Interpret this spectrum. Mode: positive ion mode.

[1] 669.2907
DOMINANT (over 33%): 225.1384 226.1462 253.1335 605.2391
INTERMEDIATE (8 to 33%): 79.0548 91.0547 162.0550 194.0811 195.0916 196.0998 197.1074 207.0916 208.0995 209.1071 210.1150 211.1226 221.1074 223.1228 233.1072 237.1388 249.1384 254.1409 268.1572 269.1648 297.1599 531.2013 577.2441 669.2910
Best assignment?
Likely formula C37H40N4O8 ([M+H]+, ion C37H41N4O8+). Likely class: Tetrapyrroles and derivatives. Confidence 0.80. RT 846 s.
Annotated peaks: 669.2910 = C37H41N4O8+ (precursor); 605.2391 = C35H33N4O6+; 297.1599 = C18H21N2O2+; 269.1648 = C17H21N2O+; 253.1335 = C16H17N2O+; 249.1384 = C17H17N2+; 237.1388 = C16H17N2+; 233.1072 = C16H13N2+; 226.1462 = C15H18N2+•; 225.1384 = C15H17N2+; 223.1228 = C15H15N2+; 221.1074 = C15H13N2+; 210.1150 = C14H14N2+•; 209.1071 = C14H13N2+; 207.0916 = C14H11N2+; 197.1074 = C13H13N2+; 196.0998 = C13H12N2+•; 195.0916 = C13H11N2+; 194.0811 = C10H12NO3+; 162.0550 = C9H8NO2+; 91.0547 = C7H7+; 79.0548 = C6H7+

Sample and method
Sample origin: Arabidopsis thaliana
Mass spectrometer: Q Exactive
Preparation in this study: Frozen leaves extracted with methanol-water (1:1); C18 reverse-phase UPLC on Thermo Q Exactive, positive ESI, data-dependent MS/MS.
Time: 3 h after wounding
Extract: methanol-water (1:1)
Setting: far-red enriched light
Material: leaves
Method: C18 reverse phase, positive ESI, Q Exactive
Genotype: sulfotransferase 2a mutant
Treatment: wounding
Title: Athaliana WT mutant 0-6h positive mode
Repository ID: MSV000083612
